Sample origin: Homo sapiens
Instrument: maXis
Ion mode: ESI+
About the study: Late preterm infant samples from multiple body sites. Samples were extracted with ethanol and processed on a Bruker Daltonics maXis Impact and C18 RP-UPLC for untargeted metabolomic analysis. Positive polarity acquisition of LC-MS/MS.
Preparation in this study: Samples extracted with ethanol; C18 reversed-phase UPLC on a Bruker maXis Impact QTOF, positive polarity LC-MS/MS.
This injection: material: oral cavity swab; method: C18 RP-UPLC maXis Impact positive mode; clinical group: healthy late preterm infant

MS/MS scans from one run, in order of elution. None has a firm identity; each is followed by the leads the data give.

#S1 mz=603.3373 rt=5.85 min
strong, >30% | 125.0957 [C8H13O+]; 189.1124 [C9H17O4+]; 227.1274 [C12H19O4+]; 397.2214 [C21H33O7+]; 415.2328 [C21H35O8+]
medium, 5-30% | 97.1012 [C7H13+]; 153.0904 [C9H13O2+]; 171.1010 [C9H15O3+]; 190.1139; 228.1313; 245.1384 [C12H21O5+]; 365.1346; 379.2098 [C21H31O6+]; 398.2255; 416.2353; 549.3073 [C30H45O9+ (loss of 3 H2O)]; 567.3187 [C30H47O10+ (loss of 2 H2O)]; 585.3277 [C30H49O11+ (loss of H2O)]
Result: Tentative composition C30H51O12+.

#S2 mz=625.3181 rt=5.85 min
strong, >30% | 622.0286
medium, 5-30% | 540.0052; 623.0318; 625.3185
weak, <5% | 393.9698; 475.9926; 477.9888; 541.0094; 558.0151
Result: Tentative composition C30H50NaO12+. This scan alone may not settle the call. Much of the strong signal is not assigned to this ion.

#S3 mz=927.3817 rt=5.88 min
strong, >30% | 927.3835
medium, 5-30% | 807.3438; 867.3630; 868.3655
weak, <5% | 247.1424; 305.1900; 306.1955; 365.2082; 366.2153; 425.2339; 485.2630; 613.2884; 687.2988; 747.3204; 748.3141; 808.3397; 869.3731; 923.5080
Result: Mass differences fit C2H4O2 to 867.3630, C6H12O6 to 747.3204. No confident formula. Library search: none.

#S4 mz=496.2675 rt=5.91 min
strong, >30% | 311.2590 [C19H35O3+]
medium, 5-30% | 81.0718; 98.9845 [H4O4P+]; 121.1024 [C9H13+]; 133.0993 [C10H13+]; 135.1170 [C10H15+]; 173.0215; 215.0233; 237.2207 [C16H29O+]; 261.1108; 267.0516; 285.0658; 312.2613; 324.2538 [C19H34NO3+]; 493.3162; 494.3165
weak, <5% | 69.0699 [C5H9+]; 83.0855 [C6H11+]
Result: Ion formula C22H43NO9P+; adduct and structure open. Likely class: Glycerophospholipids. This scan alone may not settle the call.

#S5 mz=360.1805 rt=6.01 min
strong, >30% | 105.0327 [C7H5O+]; 149.0592 [C9H9O2+]
medium, 5-30% | 106.0364; 107.0847 [C8H11+]; 121.0280 [C7H5O2+]; 127.1138; 163.0762 [C10H11O2+]; 179.0694 [C10H11O3+]; 201.1477 [C11H21O3+]; 217.1442 [C11H21O4+]; 343.2473
weak, <5% | 285.0643
Result: Ion formula C20H26NO5+; adduct and structure open. This scan alone may not settle the call.

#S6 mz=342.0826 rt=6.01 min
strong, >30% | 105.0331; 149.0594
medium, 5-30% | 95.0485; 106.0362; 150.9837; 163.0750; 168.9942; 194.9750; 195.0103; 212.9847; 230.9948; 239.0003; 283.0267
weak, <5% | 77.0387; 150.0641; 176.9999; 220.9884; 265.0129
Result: Reads as calcium adduct ion (CaC17H19N2OCl+).

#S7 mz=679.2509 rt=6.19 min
strong, >30% | 337.1048; 365.1365
medium, 5-30% | 338.1087; 366.1395; 387.0744 [C19H15O9+]
weak, <5% | 353.1015; 365.2262; 367.1414; 405.0867
Result: Ion C38H40NaO10+, likely [2M+Na]+ of C19H20O5; structure open. This ion alone may not settle the call.

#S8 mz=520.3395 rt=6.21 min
strong, >30% | 184.0734
medium, 5-30% | 124.9993 [C2H6O4P+]; 149.0596 [C9H9O2+]; 185.0765
weak, <5% | 86.0965; 105.0328; 150.0633; 337.2744
Result: Likely the lipid LPC 18:2 (C26H50NO7P, [M+H]+).

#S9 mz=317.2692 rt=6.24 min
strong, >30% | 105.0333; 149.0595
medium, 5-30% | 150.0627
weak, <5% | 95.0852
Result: Ion C18H37O4+, likely [M+H]+ of C18H36O4; structure open.

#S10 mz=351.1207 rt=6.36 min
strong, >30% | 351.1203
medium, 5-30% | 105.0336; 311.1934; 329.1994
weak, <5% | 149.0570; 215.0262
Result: Tentative composition C19H20NaO5+.

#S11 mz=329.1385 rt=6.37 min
strong, >30% | 149.0597 [C9H9O2+]; 163.0758 [C10H11O2+]
medium, 5-30% | 105.0332 [C7H5O+]; 119.0489 [C8H7O+]
weak, <5% | 91.0553; 120.0514; 150.0628; 164.0774
Result: [M+H]+ of C19H20O5; best candidate, uncertain: 2-(2-benzoyloxyethoxy)ethyl 4-methylbenzoate, Cc1ccc(C(=O)OCCOCCOC(=O)c2ccccc2)cc1. Likely class: Benzene and substituted derivatives.
Possible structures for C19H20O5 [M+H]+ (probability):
- 2-(2-benzoyloxyethoxy)ethyl 4-methylbenzoate, Cc1ccc(C(=O)OCCOCCOC(=O)c2ccccc2)cc1 0.61
- something else 0.39

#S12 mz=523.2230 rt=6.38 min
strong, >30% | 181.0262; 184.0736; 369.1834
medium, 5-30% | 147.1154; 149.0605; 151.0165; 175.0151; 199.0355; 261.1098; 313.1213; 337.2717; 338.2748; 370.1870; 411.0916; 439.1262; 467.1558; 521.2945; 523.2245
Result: Mass differences fit C4H8 to 467.1558. No confident formula. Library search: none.

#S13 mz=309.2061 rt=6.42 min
strong, >30% | 165.0898 [C10H13O2+]; 193.1226 [C12H17O2+]
medium, 5-30% | 79.0550 [C6H7+]; 123.0417; 135.0804 [C9H11O+]; 151.1107 [C10H15O+]; 166.0954; 179.1061 [C11H15O2+]; 194.1234
weak, <5% | 81.0707 [C6H9+]; 105.0350 [C7H5O+]; 106.0369; 133.1026; 149.0598; 151.0775; 179.1493; 181.1188; 195.1287
Result: Ion C18H29O4+, likely [M+H]+ of C18H28O4; structure open.

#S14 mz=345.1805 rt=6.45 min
strong, >30% | 105.0332 [C7H5O+]; 163.0755 [C10H11O2+]; 289.1172 [C11H23NaO5P+ (loss of C4H8)]; 345.1808 [precursor]
medium, 5-30% | 106.0364; 149.0597 [C9H9O2+]; 164.0820; 215.0246; 215.0435 [C7H13NaO4P+]; 233.0544 [C7H15NaO5P+]; 267.0580
weak, <5% | 290.1159
Result: Ion C15H31NaO5P+, likely [M+Na]+ of C15H31O5P; structure open. Likely class: Organic phosphonic acids and derivatives. This scan alone may not settle the call.
Possible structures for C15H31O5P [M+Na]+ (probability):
- butyl 3-dibutoxyphosphorylpropanoate, CCCCOC(=O)CCP(=O)(OCCCC)OCCCC 0.33
- butyl 2-dibutoxyphosphorylpropanoate, CCCCOC(=O)C(C)P(=O)(OCCCC)OCCCC 0.05
- something else 0.62

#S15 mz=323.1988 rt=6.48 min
strong, >30% | 136.9998 [C3H6O4P+]
medium, 5-30% | 109.0048 [C2H6O3P+]; 138.0034; 155.0096 [C3H8O5P+]
weak, <5% | 211.0731 [C7H16O5P+]; 215.0225
Result: Likely butyl 3-dibutoxyphosphorylpropanoate, CCCCOC(=O)CCP(=O)(OCCCC)OCCCC (C15H31O5P, [M+H]+).
Possible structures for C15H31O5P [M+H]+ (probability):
- butyl 3-dibutoxyphosphorylpropanoate, CCCCOC(=O)CCP(=O)(OCCCC)OCCCC 0.72
- something else 0.28

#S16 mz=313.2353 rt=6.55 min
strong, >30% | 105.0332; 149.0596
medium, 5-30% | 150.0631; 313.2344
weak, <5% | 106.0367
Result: Formula candidates: C18H33O4+ (77% of fragment height); C16H34NaO4+ (86% of fragment height). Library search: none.

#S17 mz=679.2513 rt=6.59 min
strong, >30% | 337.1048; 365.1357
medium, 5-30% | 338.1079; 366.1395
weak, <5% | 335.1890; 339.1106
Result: Tentative composition C38H40NaO10+. This ion alone may not settle the call.

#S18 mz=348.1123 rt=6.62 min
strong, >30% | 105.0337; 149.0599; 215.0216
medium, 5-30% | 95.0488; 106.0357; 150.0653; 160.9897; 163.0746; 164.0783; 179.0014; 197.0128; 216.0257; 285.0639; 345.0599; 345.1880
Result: No confident formula. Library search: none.

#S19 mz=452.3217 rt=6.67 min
strong, >30% | 145.1227 [C8H17O2+]; 155.0704 [C8H11O3+]; 163.1339 [C8H19O3+]
medium, 5-30% | 89.0595 [C4H9O2+]; 101.0963 [C6H13O+]; 105.0329 [C7H5O+]; 107.0691 [C4H11O3+]; 111.0435 [C6H7O2+]; 149.0589 [C9H9O2+]; 156.0709; 157.0858 [C8H13O3+]; 173.0816 [C8H13O4+]; 217.1078 [C10H17O5+]; 255.1573; 261.1325; 285.0625; 295.0741; 317.1929
Result: [M+NH4]+ of C22H42O8; best candidate, uncertain: Bis[2-(2-butoxyethoxy)ethyl] hexandioate, CCCCOCCOCCOC(=O)CCCCC(=O)OCCOCCOCCCC.
Possible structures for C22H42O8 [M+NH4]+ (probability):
- Bis[2-(2-butoxyethoxy)ethyl] hexandioate, CCCCOCCOCCOC(=O)CCCCC(=O)OCCOCCOCCCC 0.66
- bis[2-[2-(2-methylpropoxy)ethoxy]ethyl] hexanedioate, CC(C)COCCOCCOC(=O)CCCCC(=O)OCCOCCOCC(C)C 0.05
- something else 0.29

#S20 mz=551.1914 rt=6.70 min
strong, >30% | 149.0597 [C9H9O2+]
medium, 5-30% | 105.0330 [C7H5O+]; 150.0626; 193.0866 [C11H13O3+]
weak, <5% | 163.0753
Result: Ion formula C30H31O10+; adduct and structure open. Likely class: Benzene and substituted derivatives. This scan alone may not settle the call.

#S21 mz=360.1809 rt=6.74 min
strong, >30% | 105.0333 [C7H5O+]; 163.0756 [C10H11O2+]
medium, 5-30% | 106.0366; 164.0786; 197.0125; 215.0231
weak, <5% | 95.0490; 179.0020
Result: [M+NH4]+ of C20H22O5; best candidate, uncertain: Di(propylene glycol) dibenzoate, CC(COCC(C)OC(=O)c1ccccc1)OC(=O)c1ccccc1. Likely class: Benzene and substituted derivatives.
Possible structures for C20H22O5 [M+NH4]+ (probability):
- Di(propylene glycol) dibenzoate, CC(COCC(C)OC(=O)c1ccccc1)OC(=O)c1ccccc1 0.62
- 2-(2-benzoyloxypropoxy)propyl benzoate, CC(COC(=O)c1ccccc1)OCC(C)OC(=O)c1ccccc1 0.14
- 2-(1-benzoyloxypropan-2-yloxy)propyl benzoate, CC(COC(=O)c1ccccc1)OC(C)COC(=O)c1ccccc1 0.06
- 3-(3-benzoyloxypropoxy)propyl benzoate, O=C(OCCCOCCCOC(=O)c1ccccc1)c1ccccc1 0.04
- something else 0.14

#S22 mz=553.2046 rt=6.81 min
strong, >30% | 553.2057 [precursor]
medium, 5-30% | 105.0329 [C7H5O+]; 149.0597 [C9H9O2+]; 163.0754 [C10H11O2+]; 333.0957; 431.1663
weak, <5% | 89.0600 [C4H9O2+]; 106.0526; 125.0945; 141.0924 [C8H13O2+]; 150.0644; 293.2103; 334.0972; 388.3041; 432.1695; 503.1439; 550.3808; 551.3478
Result: Ion C28H34NaO10+, likely [M+Na]+ of C28H34O10; structure open.
Possible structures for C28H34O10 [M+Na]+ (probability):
- bis[2-(2-benzoyloxyethoxy)ethyl] hexanedioate, O=C(CCCCC(=O)OCCOCCOC(=O)c1ccccc1)OCCOCCOC(=O)c1ccccc1 0.07
- O=C(CCC(=O)OCCOCCOC(=O)c1ccccc1)OCCCOCCCOC(=O)c1ccccc1 (in silico) 0.04
- something else 0.89

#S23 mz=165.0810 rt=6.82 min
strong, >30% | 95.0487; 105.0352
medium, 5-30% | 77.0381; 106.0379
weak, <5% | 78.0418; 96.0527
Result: Tentative composition C10H11O2+. What was isolated is the M+2 isotope of that ion.

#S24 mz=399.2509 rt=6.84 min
strong, >30% | 105.0333 [C7H5O+]; 163.0757 [C10H11O2+]
medium, 5-30% | 164.0753
weak, <5% | 98.9831 [H4O4P+]; 145.1048; 149.0598 [C9H9O2+]; 197.0145; 199.0711 [C6H16O5P+]; 379.3203
Result: [M+H]+ of C18H39O7P; best candidate, uncertain: Tri(butoxyethyl)phosphate, CCCCOCCOP(=O)(OCCOCCCC)OCCOCCCC. This scan alone may not settle the call.
Possible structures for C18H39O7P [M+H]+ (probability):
- Tri(butoxyethyl)phosphate, CCCCOCCOP(=O)(OCCOCCCC)OCCOCCCC 0.74
- tris[1-(2-methylpropoxy)ethyl] phosphate, CC(C)COC(C)OP(=O)(OC(C)OCC(C)C)OC(C)OCC(C)C 0.03
- tris[2-(2-methylpropoxy)ethyl] phosphate, CC(C)COCCOP(=O)(OCCOCC(C)C)OCCOCC(C)C 0.03
- something else 0.20

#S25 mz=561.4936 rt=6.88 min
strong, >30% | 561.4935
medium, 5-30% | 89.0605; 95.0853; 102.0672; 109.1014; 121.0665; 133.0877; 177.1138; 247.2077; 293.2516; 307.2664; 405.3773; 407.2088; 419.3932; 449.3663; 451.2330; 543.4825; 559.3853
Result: Mass differences fit H2O to 543.4825. By mass alone: 109.1014 C8H13+, 89.0605 C4H9O2+. No confident formula. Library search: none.
